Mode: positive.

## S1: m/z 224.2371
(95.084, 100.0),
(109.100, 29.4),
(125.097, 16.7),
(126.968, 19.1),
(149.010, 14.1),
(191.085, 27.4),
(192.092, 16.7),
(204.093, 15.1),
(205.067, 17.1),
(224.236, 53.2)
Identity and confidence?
Ion formula probably C15H30N+. Much of the strong signal is not assigned to this ion. tR 637 s.

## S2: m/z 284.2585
(95.084, 78.0) "C7H11+ (C10H23NO2 lost)",
(96.088, 5.5),
(97.100, 7.7) "C7H13+ (C10H21NO2 lost)",
(109.100, 35.6) "C8H13+ (C9H21NO2 lost)",
(123.116, 9.8) "C9H15+ (C8H19NO2 lost)",
(192.093, 3.0),
(220.088, 3.2),
(224.237, 100.0) "C15H30N+ (C2H4O2 lost)",
(225.240, 15.6),
(266.248, 6.5) "C17H32NO+ (H2O lost)"
What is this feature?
Ion formula probably C17H34NO2+. (p = 0.61). tR 620 s.

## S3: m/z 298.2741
(95.084, 51.6) "C7H11+",
(96.087, 3.3),
(97.100, 9.1) "C7H13+",
(109.100, 28.7) "C8H13+ (C10H23NO2 lost)",
(110.103, 2.8),
(111.115, 3.1),
(123.116, 9.6) "C9H15+ (C9H21NO2 lost)",
(238.253, 100.0) "C16H32N+ (C2H4O2 lost)",
(239.256, 17.7),
(280.264, 9.9) "C18H34NO+ (H2O lost)"
Identity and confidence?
Ion C18H36NO2+, likely [M+H]+ of C18H35NO2; structure open. (p = 0.73). tR 652 s.
Candidates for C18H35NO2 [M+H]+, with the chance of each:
- 12% CC(=O)NCCCCCCCC=CCCCCCCCO (in silico)
- 3% C=CCCCCCCCCCCCC(O)C(C)NC(C)=O (in silico)
- 85% not listed

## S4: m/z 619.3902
(102.066, 63.0),
(117.090, 28.2) "C6H13O2+",
(124.080, 59.7),
(133.085, 100.0) "C6H13O3+",
(144.076, 18.6),
(146.093, 38.2),
(155.099, 27.9),
(166.090, 18.5),
(168.106, 20.0),
(177.112, 55.2) "C8H17O4+"
Annotation?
Ion formula probably C28H59O14+. (p = 0.56). tR 598 s.

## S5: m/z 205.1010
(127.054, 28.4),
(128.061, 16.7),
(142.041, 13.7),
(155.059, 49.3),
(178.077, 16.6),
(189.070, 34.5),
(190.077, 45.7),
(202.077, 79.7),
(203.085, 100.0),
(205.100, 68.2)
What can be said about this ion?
Ion formula probably C16H13+. tR 580 s.

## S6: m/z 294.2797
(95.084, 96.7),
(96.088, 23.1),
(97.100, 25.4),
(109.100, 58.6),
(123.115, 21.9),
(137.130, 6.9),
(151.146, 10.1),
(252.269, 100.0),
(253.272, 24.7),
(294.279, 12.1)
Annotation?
Candidate ion formulas, none certain: C19H36NO+ 0.48. Neutral losses: C2H2O to 252.269. Fragments with one fitting formula: 97.100 C7H13+. tR 704 s.

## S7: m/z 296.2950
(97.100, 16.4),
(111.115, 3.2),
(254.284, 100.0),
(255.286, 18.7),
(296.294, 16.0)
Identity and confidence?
Candidate ion formulas, none certain: C19H38NO+ 0.58. If right, neutral C19H37NO, [M+H]+. Under C19H38NO+: main product ions: 254.284 C17H36N+, 97.100 C7H13+. Neutral losses: C2H2O to 254.284. tR 747 s.

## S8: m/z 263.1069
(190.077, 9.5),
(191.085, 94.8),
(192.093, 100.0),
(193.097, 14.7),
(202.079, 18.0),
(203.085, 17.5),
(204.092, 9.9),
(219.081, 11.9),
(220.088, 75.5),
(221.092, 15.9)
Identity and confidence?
Reads as calcium adduct ion (CaC11H24O2Cl+). (p = 0.54). tR 580 s.

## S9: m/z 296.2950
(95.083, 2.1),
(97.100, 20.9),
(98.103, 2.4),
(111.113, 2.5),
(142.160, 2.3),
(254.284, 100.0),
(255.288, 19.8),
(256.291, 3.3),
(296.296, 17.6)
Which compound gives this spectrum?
Candidate ion formulas, none certain: C19H38NO+ 0.59. If right, neutral C19H37NO, [M+H]+. Under C19H38NO+: assigned ions: 254.284 C17H36N+, 97.100 C7H13+. Neutral losses: C2H2O to 254.284. tR 748 s.

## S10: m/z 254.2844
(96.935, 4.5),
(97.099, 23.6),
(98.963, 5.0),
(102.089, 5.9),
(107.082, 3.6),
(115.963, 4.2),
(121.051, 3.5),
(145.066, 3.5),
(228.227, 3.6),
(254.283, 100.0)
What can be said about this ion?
Ion formula probably C17H36N+. Possibly formed in the source. tR 747 s.

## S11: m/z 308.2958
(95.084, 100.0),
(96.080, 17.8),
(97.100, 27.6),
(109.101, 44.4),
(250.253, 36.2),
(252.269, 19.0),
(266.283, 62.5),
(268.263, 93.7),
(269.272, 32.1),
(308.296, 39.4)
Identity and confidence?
Candidate ion formulas, none certain: C20H38NO+ 0.41. Fragments with one fitting formula: 97.100 C7H13+. tR 733 s.

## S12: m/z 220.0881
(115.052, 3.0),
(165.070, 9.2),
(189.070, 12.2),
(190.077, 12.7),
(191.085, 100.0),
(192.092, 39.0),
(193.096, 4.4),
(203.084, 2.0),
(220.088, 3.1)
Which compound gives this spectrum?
Neutral losses: CO to 192.092, CH2O to 190.077. tR 579 s.

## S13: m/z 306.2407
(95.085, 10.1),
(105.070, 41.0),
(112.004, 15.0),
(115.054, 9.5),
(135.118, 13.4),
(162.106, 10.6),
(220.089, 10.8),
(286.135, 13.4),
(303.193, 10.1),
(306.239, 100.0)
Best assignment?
Ion formula probably C19H32NO2+. tR 637 s.

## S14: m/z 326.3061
(95.084, 45.3) "C7H11+",
(97.100, 17.2) "C7H13+",
(109.100, 26.2) "C8H13+",
(111.116, 6.0) "C8H15+",
(123.116, 8.3) "C9H15+",
(224.235, 2.9),
(266.284, 100.0) "C18H36N+ (C2H4O2 lost)",
(267.287, 25.5),
(308.295, 16.3) "C20H38NO+ (H2O lost)",
(309.297, 5.4)
Which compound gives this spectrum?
Ion formula probably C20H40NO2+. (p = 0.79). tR 734 s.

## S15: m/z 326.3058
(95.084, 46.4) "C7H11+",
(96.087, 4.6),
(97.100, 13.4) "C7H13+",
(109.101, 18.8) "C8H13+",
(110.103, 4.1),
(111.116, 4.7) "C8H15+",
(123.116, 9.4) "C9H15+",
(266.284, 100.0) "C18H36N+ (C2H4O2 lost)",
(267.288, 26.2),
(308.294, 15.1) "C20H38NO+ (H2O lost)"
What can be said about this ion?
Ion formula probably C20H40NO2+. (p = 0.79). tR 732 s.

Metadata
Organism: Photorhabdus or Xenorhabdus
MS platform: impact
Preparation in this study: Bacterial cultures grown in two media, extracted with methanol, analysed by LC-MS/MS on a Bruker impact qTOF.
Material: bacterial culture extract
Extract: methanol
Method: Bruker impact qTOF LC-MS/MS
Data set: PhotoXeno Thai screen
Accession: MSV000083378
